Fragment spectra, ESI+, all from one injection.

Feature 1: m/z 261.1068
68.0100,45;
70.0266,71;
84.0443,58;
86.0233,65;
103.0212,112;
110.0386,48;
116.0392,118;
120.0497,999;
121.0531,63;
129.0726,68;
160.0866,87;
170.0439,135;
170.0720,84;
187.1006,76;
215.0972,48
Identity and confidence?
Mass differences fit C3H9NO2 to 170.0439. Fragments with one fitting formula: 86.0233 C3H4NO2+, 84.0443 C4H6NO+. No confident formula. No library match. tR 2.5 min.

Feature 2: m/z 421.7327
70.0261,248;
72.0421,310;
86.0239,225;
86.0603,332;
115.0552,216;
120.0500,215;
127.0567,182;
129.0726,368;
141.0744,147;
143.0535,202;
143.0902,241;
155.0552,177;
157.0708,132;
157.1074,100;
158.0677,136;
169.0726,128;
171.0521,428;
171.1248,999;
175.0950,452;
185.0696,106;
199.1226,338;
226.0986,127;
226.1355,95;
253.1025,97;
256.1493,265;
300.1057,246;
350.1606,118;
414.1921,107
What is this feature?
Fragments with one fitting formula: 86.0603 C4H8NO+, 86.0239 C3H4NO2+. No confident formula. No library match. tR 2.5 min.

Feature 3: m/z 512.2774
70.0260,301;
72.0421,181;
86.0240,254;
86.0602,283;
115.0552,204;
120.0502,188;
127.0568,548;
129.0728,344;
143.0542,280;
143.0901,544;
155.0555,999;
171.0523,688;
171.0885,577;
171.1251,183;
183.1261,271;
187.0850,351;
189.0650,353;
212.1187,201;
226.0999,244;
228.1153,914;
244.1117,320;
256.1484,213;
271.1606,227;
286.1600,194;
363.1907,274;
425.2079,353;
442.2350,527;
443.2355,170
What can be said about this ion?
Fragments with one fitting formula: 86.0602 C4H8NO+, 86.0240 C3H4NO2+. No confident formula. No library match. tR 2.5 min.

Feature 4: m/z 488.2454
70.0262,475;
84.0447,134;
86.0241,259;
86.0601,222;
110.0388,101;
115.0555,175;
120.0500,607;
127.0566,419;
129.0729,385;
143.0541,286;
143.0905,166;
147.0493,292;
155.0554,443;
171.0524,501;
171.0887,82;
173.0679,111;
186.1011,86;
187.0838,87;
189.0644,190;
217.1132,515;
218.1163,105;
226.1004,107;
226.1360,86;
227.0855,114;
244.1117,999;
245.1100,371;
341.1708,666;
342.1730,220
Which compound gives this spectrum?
Fragments with one fitting formula: 86.0601 C4H8NO+, 86.0241 C3H4NO2+, 84.0447 C4H6NO+. No confident formula. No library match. tR 2.5 min.

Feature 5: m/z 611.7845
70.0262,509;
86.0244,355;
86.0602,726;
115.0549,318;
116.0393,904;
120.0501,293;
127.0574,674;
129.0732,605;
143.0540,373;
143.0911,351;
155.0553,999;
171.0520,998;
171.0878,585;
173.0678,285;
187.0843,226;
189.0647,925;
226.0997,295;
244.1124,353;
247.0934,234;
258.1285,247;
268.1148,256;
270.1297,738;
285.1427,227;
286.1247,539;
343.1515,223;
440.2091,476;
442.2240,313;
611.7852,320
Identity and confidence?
Fragments with one fitting formula: 171.0878 C6H11N4O2+, 86.0602 C4H8NO+. No confident formula. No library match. tR 2.5 min.

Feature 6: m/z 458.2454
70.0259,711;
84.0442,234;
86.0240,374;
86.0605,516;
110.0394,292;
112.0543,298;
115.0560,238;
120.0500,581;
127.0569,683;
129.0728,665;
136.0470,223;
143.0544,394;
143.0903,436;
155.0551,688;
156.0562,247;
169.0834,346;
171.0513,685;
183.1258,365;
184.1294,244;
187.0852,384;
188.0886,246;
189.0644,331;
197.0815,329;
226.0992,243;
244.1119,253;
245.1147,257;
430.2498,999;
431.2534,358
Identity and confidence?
Mass differences fit CO to 430.2498. Fragments with one fitting formula: 86.0605 C4H8NO+, 86.0240 C3H4NO2+, 84.0442 C4H6NO+. Commonly read as 84.0442 (glutamate or glutamine fragment), though other structures fit. No confident formula. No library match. tR 2.6 min.

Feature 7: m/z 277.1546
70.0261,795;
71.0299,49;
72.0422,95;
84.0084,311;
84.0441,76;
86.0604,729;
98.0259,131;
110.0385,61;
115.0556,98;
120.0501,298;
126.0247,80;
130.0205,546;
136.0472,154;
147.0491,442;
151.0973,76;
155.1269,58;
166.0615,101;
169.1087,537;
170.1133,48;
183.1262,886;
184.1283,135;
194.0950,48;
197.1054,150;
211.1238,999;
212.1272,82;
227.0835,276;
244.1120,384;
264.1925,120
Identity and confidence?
Fragments with one fitting formula: 169.1087 C7H13N4O+, 86.0604 C4H8NO+, 84.0084 C3H2NO2+. No confident formula. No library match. tR 2.6 min.

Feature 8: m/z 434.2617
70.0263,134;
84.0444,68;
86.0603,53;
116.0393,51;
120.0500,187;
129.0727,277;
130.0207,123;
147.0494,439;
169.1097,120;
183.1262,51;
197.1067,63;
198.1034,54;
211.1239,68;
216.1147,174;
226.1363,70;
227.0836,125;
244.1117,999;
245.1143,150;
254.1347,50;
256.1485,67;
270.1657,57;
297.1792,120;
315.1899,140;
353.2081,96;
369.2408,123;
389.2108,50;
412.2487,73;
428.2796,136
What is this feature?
Fragments with one fitting formula: 86.0603 C4H8NO+, 84.0444 C4H6NO+. No confident formula. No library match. tR 2.7 min.

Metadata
Organism listed for the study: Skin microbe isolates
MS platform: impact HD
Study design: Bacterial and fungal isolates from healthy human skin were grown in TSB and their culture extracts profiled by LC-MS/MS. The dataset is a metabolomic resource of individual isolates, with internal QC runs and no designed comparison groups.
Material: culture extract of skin isolate
Setting: human skin isolate
Medium: TSB
Extract: SPE HLB, 100% MeOH elution
Project: Human Skin Microbiome Isolates
